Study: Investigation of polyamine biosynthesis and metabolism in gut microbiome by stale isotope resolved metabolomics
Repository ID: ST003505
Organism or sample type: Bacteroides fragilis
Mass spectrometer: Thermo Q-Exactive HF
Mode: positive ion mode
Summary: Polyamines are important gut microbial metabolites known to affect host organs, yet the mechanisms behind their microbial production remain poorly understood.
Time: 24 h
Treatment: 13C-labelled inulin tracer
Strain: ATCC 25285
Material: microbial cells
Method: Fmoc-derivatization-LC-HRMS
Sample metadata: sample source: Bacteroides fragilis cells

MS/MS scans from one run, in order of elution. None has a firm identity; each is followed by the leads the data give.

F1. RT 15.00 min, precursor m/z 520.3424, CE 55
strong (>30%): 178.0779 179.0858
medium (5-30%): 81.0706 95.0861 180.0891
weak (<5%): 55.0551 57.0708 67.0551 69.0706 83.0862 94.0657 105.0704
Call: By mass alone: 95.0861 C7H11+, 81.0706 C6H9+.

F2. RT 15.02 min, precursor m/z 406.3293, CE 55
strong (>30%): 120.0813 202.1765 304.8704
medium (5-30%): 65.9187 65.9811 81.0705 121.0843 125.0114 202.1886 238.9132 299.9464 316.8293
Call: Ion formula C23H45NNaO3+; adduct and structure open. Another ion of the same compound would help confirm this. Some main peaks are unassigned, so the spectrum may be mixed.

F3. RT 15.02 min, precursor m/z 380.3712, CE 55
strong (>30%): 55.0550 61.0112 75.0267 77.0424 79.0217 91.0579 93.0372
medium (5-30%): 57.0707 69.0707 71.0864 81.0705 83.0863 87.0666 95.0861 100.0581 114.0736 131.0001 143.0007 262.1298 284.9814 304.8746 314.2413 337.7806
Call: By mass alone: 95.0861 C7H11+, 83.0863 C6H11+, 81.0705 C6H9+.

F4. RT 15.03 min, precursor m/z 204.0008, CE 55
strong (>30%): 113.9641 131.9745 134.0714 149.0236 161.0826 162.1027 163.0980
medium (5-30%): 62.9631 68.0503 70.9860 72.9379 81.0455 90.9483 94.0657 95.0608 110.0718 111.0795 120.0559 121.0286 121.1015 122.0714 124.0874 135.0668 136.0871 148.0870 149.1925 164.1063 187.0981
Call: Not annotated.

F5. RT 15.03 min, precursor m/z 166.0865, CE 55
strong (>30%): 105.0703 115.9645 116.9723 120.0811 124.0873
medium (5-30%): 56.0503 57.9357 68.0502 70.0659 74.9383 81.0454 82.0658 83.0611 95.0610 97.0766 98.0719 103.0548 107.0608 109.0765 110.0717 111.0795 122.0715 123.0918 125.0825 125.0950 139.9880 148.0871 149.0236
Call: Likely formula C9H11NO2 ([M+H]+, ion C9H12NO2+). The spectrum may be mixed.

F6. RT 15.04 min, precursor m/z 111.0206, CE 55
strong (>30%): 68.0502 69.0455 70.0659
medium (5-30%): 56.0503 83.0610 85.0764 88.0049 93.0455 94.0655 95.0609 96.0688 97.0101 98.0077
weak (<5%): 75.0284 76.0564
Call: No confident match or formula.

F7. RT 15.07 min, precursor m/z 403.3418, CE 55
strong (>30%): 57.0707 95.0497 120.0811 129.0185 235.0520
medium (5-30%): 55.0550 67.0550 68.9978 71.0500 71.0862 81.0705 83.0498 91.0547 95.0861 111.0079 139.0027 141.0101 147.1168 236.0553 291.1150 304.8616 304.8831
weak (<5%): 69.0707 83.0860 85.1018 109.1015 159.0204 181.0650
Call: By mass alone: 129.0185 C5H5O4+, 120.0811 C8H10N+, 111.0079 C5H3O3+, 95.0861 C7H11+, 95.0497 C6H7O+, 91.0547 C7H7+, 83.0498 C5H7O+, 81.0705 C6H9+, 71.0862 C5H11+, 67.0550 C5H7+, 55.0550 C4H7+. Commonly read as 120.0811 (phenylalanine immonium), though other structures fit.

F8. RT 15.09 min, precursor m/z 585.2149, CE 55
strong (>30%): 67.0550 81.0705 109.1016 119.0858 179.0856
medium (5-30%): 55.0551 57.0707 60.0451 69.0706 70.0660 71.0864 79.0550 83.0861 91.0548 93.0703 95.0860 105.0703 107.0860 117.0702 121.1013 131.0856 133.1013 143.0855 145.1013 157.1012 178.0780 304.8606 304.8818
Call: Likely formula C35H34N2O4 ([M+K]+, ion C35H34KN2O4+). Another ion of the same compound would help confirm this.
Peak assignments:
- 179.0856 C14H11+
- 178.0780 C14H10+•
- 157.1012 C12H13+
- 145.1013 C11H13+
- 143.0855 C11H11+
- 133.1013 C10H13+
- 131.0856 C10H11+
- 121.1013 C9H13+
- 119.0858 C9H11+
- 117.0702 C9H9+
- 109.1016 C8H13+
- 107.0860 C8H11+
- 105.0703 C8H9+
- 95.0860 C7H11+
- 93.0703 C7H9+
- 91.0548 C7H7+
- 83.0861 C6H11+
- 81.0705 C6H9+
- 79.0550 C6H7+
- 71.0864 C5H11+
- 70.0660 C4H8N+
- 69.0706 C5H9+
- 67.0550 C5H7+
- 60.0451 C2H6NO+
- 57.0707 C4H9+
- 55.0551 C4H7+

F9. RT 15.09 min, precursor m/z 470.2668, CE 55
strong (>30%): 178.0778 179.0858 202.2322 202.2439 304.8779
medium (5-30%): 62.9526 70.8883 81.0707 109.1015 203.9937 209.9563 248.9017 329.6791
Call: Tentative composition C29H37NNaO3+. Another ion of the same compound would help confirm this. Some main peaks are unassigned, so the spectrum may be mixed.

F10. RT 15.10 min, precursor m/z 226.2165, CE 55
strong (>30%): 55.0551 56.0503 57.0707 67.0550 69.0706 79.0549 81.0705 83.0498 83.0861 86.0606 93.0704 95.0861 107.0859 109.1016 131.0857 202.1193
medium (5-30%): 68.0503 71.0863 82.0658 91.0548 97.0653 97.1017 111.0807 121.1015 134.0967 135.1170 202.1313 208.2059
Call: Likely formula C14H27NO ([M+H]+, ion C14H28NO+).
Peak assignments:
- 121.1015 C9H13+
- 111.0807 C7H11O+
- 109.1016 C8H13+
- 107.0859 C8H11+
- 97.1017 C7H13+
- 97.0653 C6H9O+
- 95.0861 C7H11+
- 93.0704 C7H9+
- 91.0548 C7H7+
- 86.0606 C4H8NO+
- 83.0861 C6H11+
- 83.0498 C5H7O+
- 82.0658 C5H8N+
- 81.0705 C6H9+
- 79.0549 C6H7+
- 71.0863 C5H11+
- 69.0706 C5H9+
- 68.0503 C4H6N+
- 67.0550 C5H7+
- 57.0707 C4H9+
- 56.0503 C3H6N+
- 55.0551 C4H7+

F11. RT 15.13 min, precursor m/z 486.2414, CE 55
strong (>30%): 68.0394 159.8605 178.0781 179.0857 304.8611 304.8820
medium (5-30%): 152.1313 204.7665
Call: Tentative composition C29H37KNO3+. Another ion of the same compound would help confirm this. Some main peaks are unassigned, so the spectrum may be mixed.

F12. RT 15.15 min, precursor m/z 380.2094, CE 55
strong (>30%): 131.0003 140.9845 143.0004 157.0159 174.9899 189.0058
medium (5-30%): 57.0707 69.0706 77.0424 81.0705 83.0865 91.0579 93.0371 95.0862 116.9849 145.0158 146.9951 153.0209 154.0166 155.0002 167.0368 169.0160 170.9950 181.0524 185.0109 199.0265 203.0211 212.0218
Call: By mass alone: 95.0862 C7H11+, 81.0705 C6H9+, 69.0706 C5H9+.

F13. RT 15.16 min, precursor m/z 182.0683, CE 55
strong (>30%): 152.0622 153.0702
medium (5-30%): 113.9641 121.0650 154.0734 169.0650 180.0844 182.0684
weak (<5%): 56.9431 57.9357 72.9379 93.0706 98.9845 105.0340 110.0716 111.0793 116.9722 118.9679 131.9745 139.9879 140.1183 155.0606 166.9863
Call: Likely formula C13H8O ([M+H]+, ion C13H9O+). The selected precursor is its M+1 isotope peak.

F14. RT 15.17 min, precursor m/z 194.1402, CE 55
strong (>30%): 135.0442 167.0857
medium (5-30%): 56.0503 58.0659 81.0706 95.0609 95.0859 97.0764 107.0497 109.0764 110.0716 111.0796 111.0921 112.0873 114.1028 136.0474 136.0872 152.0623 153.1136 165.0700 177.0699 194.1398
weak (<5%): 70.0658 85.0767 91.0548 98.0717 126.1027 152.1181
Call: Ion formula C9H16N5+; adduct and structure open. Another ion of the same compound would help confirm this. Some main peaks are unassigned, so the spectrum may be mixed. The spectrum may be mixed.

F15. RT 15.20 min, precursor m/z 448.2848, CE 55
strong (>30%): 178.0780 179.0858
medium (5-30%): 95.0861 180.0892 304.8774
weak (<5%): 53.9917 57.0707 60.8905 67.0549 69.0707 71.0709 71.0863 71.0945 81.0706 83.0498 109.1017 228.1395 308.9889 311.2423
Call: Tentative composition C29H38NO3+.
Peak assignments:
- 179.0858 C14H11+
- 178.0780 C14H10+•
- 95.0861 C7H11+
- 81.0706 C6H9+
